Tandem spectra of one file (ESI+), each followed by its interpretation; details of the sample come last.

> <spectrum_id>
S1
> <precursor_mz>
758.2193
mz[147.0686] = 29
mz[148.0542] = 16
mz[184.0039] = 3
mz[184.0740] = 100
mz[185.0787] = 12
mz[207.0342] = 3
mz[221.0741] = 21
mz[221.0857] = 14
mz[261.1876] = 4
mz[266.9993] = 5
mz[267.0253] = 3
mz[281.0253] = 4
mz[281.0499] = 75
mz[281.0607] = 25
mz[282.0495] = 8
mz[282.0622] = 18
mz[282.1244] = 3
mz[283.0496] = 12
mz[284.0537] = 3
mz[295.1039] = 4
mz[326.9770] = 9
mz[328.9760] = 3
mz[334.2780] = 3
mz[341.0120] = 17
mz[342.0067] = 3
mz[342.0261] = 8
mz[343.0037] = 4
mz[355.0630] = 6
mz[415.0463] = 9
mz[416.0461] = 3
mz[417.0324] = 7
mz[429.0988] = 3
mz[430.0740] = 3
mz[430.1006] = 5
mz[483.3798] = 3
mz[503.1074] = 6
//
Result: Likely siloxane background ion. A better scan would help confirm this. (p = 0.93). RT = 5.9 min Collision energy 20.

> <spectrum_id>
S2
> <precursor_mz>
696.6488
mz[107.0186] = 4
mz[111.1149] = 2
mz[119.0881] = 5
mz[133.1019] = 5 "C10H13+"
mz[147.1190] = 9
mz[151.1079] = 6
mz[154.1268] = 3
mz[161.1345] = 5
mz[181.1662] = 3
mz[233.2324] = 3
mz[245.2308] = 5
mz[250.2507] = 3
mz[250.2629] = 2
mz[251.2354] = 8 "C17H31O+"
mz[262.2519] = 59 "C18H32N+"
mz[263.2060] = 3
mz[263.2270] = 3
mz[263.2583] = 4
mz[280.2366] = 4
mz[280.2636] = 34 "C18H34NO+"
mz[281.2428] = 2
mz[281.2632] = 5
mz[298.2676] = 28
mz[298.2836] = 6
mz[299.2791] = 4
mz[398.4013] = 8 "C25H52NO2+"
mz[660.6277] = 24 "C43H82NO3+ (2 H2O lost)"
mz[661.6327] = 9
mz[662.6103] = 2
mz[678.6328] = 100 "C43H84NO4+ (H2O lost)"
mz[678.6614] = 35
mz[679.6381] = 66
mz[679.8260] = 3
mz[680.6112] = 4 "C42H82NO5+ (CH4 lost)"
mz[680.6567] = 7
mz[696.6412] = 39
//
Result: A weak lead: Cer 43:1;O4, C43H85NO5, [M+H]+. (p = 0.67). RT = 5.9 min Collision energy 20.

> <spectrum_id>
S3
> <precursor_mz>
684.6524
mz[107.0530] = 3
mz[111.0760] = 6
mz[140.1150] = 8
mz[203.1100] = 4
mz[215.7563] = 5
mz[236.8381] = 7
mz[247.2571] = 8
mz[253.2694] = 3
mz[259.2133] = 3
mz[264.2710] = 10 "C18H34N+"
mz[268.2664] = 5 "C17H34NO+"
mz[270.2607] = 4
mz[270.2785] = 13 "C17H36NO+"
mz[274.9946] = 4
mz[282.2802] = 54 "C18H36NO+"
mz[283.2830] = 23
mz[284.0377] = 3
mz[287.8409] = 5
mz[300.2943] = 30
mz[318.2898] = 6
mz[318.3010] = 5 "C18H40NO3+"
mz[422.4039] = 4
mz[429.0958] = 3
mz[455.4320] = 4
mz[573.4984] = 4
mz[648.6190] = 11
mz[649.6036] = 12
mz[650.6213] = 8
mz[666.6404] = 100 "C42H84NO4+ (H2O lost)"
mz[667.6000] = 10
mz[667.6406] = 10
mz[667.6679] = 12
mz[668.6519] = 10
mz[668.6869] = 4
mz[669.6377] = 4
mz[684.6606] = 20
//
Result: A weak lead: Cer 42:0;O4, C42H85NO5, [M+H]+. (p = 0.58). RT = 6.0 min Collision energy 20.

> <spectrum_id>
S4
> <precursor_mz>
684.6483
mz[252.2629] = 3
mz[252.2753] = 5
mz[264.2669] = 32 "C18H34N+"
mz[264.2788] = 9
mz[265.2461] = 12
mz[265.2679] = 13
mz[270.2740] = 3
mz[282.2754] = 91
mz[283.2834] = 10
mz[283.2997] = 3
mz[300.2868] = 20 "C18H38NO2+"
mz[300.3077] = 5
mz[301.2801] = 2
mz[301.2982] = 2
mz[302.3174] = 5
mz[366.3742] = 3
mz[378.3669] = 4
mz[380.3775] = 2
mz[381.1125] = 3
mz[381.4663] = 4
mz[384.3722] = 6
mz[385.3838] = 10
mz[426.3952] = 3
mz[427.3899] = 4
mz[456.3847] = 4
mz[456.4024] = 5 "C27H54NO4+"
mz[631.5859] = 2
mz[648.6313] = 16 "C42H82NO3+ (2 H2O lost)"
mz[649.6373] = 8
mz[649.6852] = 3
mz[650.6270] = 4
mz[666.6425] = 100 "C42H84NO4+ (H2O lost)"
mz[667.6196] = 14 "C42H83O5+ (NH3 lost)"
mz[667.6429] = 43
mz[668.6405] = 6
mz[684.6524] = 41 "C42H86NO5+ (precursor)"
//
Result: A weak lead: Cer 42:0;O4, C42H85NO5, [M+H]+. (p = 0.50). RT = 5.9 min Collision energy 20.

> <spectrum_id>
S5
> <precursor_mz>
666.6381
mz[109.0938] = 2
mz[109.1015] = 3
mz[121.1021] = 3
mz[123.1127] = 3
mz[163.1563] = 3
mz[193.1867] = 3
mz[250.2490] = 2
mz[251.2514] = 2
mz[262.2414] = 27
mz[263.2347] = 11 "C18H31O+"
mz[263.2585] = 6
mz[271.1714] = 3
mz[280.2469] = 5
mz[280.2669] = 20
mz[298.2609] = 8
mz[298.2744] = 18 "C18H36NO2+"
mz[299.2812] = 6
mz[299.3645] = 4
mz[316.2796] = 7
mz[364.3705] = 2
mz[367.3198] = 13 "C23H43O3+"
mz[368.3823] = 10
mz[368.4076] = 3
mz[369.3907] = 4
mz[630.6179] = 17 "C42H80NO2+ (2 H2O lost)"
mz[631.5105] = 2
mz[631.6212] = 12
mz[648.6276] = 100 "C42H82NO3+ (H2O lost)"
mz[649.6099] = 20 "C42H81O4+ (NH3 lost)"
mz[649.6386] = 24
mz[650.6121] = 2
mz[650.6759] = 4
mz[651.6425] = 3
mz[658.7506] = 2
mz[666.6342] = 36 "C42H84NO4+ (precursor)"
//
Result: The ion is C42H84NO4+. Class: Sphingolipids. A better scan would help confirm this. (p = 0.98). RT = 6.0 min Collision energy 20.

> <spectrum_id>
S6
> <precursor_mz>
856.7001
mz[109.0994] = 3
mz[123.1178] = 2
mz[125.1322] = 2
mz[135.1171] = 6 "C10H15+"
mz[147.1174] = 5 "C11H15+"
mz[149.1340] = 3
mz[161.1329] = 9 "C12H17+"
mz[175.1492] = 5 "C13H19+"
mz[189.1681] = 3
mz[191.1887] = 2
mz[203.1789] = 5 "C15H23+"
mz[215.1785] = 3
mz[229.1885] = 2
mz[257.2258] = 3
mz[299.2757] = 3
mz[315.3094] = 3
mz[371.2648] = 3
mz[389.2660] = 3
mz[395.3654] = 9 "C29H47+"
mz[396.3653] = 2
mz[397.3822] = 100 "C29H49+"
mz[398.3842] = 38
mz[399.3915] = 5
mz[407.2776] = 4
mz[408.2873] = 2
mz[856.6934] = 2 "C53H94NO7+ (precursor)"
//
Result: [M+NH4]+ of C53H90O7; a weak lead is CCCCCC=CCC=CCCCCCCCC(=O)OCC1OC(OC2CCC3(C)C(=CCC4C3CCC3(C)C(C(C)CCC(CC)C(C)C)CCC43)C2)C(O)C(O)C1O or something close to it. Class: Steroids and steroid derivatives. (p = 0.63). RT = 6.0 min Collision energy 20.
Candidates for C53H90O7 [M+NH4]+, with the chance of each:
CCCCCC=CCC=CCCCCCCCC(=O)OCC1OC(OC2CCC3(C)C(=CCC4C3CCC3(C)C(C(C)CCC(CC)C(C)C)CCC43)C2)C(O)C(O)C1O 63%
CCCCCC=CCC=CCCCCCCCC(=O)OC1C(O)C(CO)OC(OC2CCC3(C)C(=CCC4C3CCC3(C)C(C(C)CCC(CC)C(C)C)CCC43)C2)C1O 9%
none of these 28%

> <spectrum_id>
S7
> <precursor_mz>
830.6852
mz[107.0851] = 11 "C8H11+"
mz[109.0963] = 14
mz[116.1053] = 11
mz[133.1028] = 11 "C10H13+"
mz[137.1344] = 11
mz[147.1156] = 11 "C11H15+"
mz[159.1155] = 13 "C12H15+"
mz[163.1410] = 11
mz[175.1541] = 16
mz[184.0764] = 13 "C12H10NO+"
mz[201.1508] = 14
mz[203.1826] = 8
mz[215.2111] = 12
mz[233.2200] = 11
mz[239.2410] = 8
mz[255.2129] = 27 "C19H27+"
mz[257.2227] = 33
mz[283.2437] = 16 "C21H31+"
mz[284.2555] = 13 "C17H34NO2+"
mz[297.2581] = 35 "C22H33+"
mz[364.2812] = 10
mz[370.3586] = 11
mz[383.2603] = 14 "C25H35O3+"
mz[383.2773] = 16
mz[395.3400] = 10
mz[395.3701] = 100 "C29H47+"
mz[396.3539] = 16
mz[396.3780] = 26
mz[397.3706] = 12
mz[398.3724] = 10
mz[401.2305] = 33
mz[401.2927] = 20
mz[645.5693] = 13 "C38H77O7+"
mz[701.6487] = 22 "C46H85O4+"
mz[701.6879] = 12 "C47H89O3+"
mz[815.6497] = 18
//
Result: Likely formula C51H88O7 ([M+NH4]+, ion C51H92NO7+). Class: Steroids and steroid derivatives. (p = 0.87). RT = 5.9 min Collision energy 20.
Candidates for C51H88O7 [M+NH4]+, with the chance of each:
16:0-Glc-Stigmasterol, CCCCCCCCCCCCCCCC(=O)OCC1OC(OC2CCC3(C)C(=CCC4C3CCC3(C)C(C(C)C=CC(CC)C(C)C)CCC43)C2)C(O)C(O)C1O 30%
CCCCCCCCCCCCCCCCC(=O)OCC1OC(OC2CCC3(C)C(=CCC4C3CCC3(C)C(C(C)C=CC(C)C(C)C)CCC43)C2)C(O)C(O)C1O 8%
cholesteryl 6-O-oleoyl-glucoside, CCCCCCCCC=CCCCCCCCC(=O)OCC1OC(OC2CCC3(C)C(=CCC4C3CCC3(C)C(C(C)CCCC(C)C)CCC43)C2)C(O)C(O)C1O 7%
C=C(C)C(CC)CCC(C)C1CCC2C3CC=C4CC(OC5OC(COC(=O)CCCCCCCCCCCCCCC)C(O)C(O)C5O)CCC4(C)C3CCC12C 7%
CCCCCCCCCCCCCCCC(=O)OCC1OC(OC2CCC3(C)C(CC=C4C3CCC3(C)C4CCC3C(C)C=CC(CC)C(C)C)C2)C(O)C(O)C1O 6%
none of these 42%

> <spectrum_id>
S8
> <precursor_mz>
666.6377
mz[109.1022] = 7 "C8H13+"
mz[119.0859] = 3
mz[135.1190] = 2
mz[182.1893] = 4
mz[245.2219] = 5
mz[251.2644] = 3
mz[262.2508] = 28 "C18H32N+"
mz[263.2433] = 5
mz[280.2614] = 28 "C18H34NO+"
mz[280.2733] = 7
mz[281.2613] = 5
mz[298.2742] = 26 "C18H36NO2+"
mz[299.2752] = 5
mz[316.2811] = 15 "C18H38NO3+"
mz[368.3852] = 10 "C24H50NO+"
mz[368.4011] = 5
mz[369.3846] = 3
mz[630.6063] = 9
mz[630.6311] = 5
mz[631.6195] = 4
mz[631.6698] = 3
mz[648.6260] = 100 "C42H82NO3+ (H2O lost)"
mz[649.6274] = 33
mz[650.6097] = 6 "C41H80NO4+ (CH4 lost)"
mz[650.6574] = 2
mz[666.6319] = 34 "C42H84NO4+ (precursor)"
//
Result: A weak lead: Cer 42:1;O3, C42H83NO4, [M+H]+. (p = 0.52). RT = 5.9 min Collision energy 20.

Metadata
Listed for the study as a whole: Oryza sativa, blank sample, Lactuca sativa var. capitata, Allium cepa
Mass spectrometer: Waters Xevo G2 Q-Tof
This injection: growth med: soil (promix and vermiculite); organism: Stevia rebaudiana; tissue: leaf, stem
Title: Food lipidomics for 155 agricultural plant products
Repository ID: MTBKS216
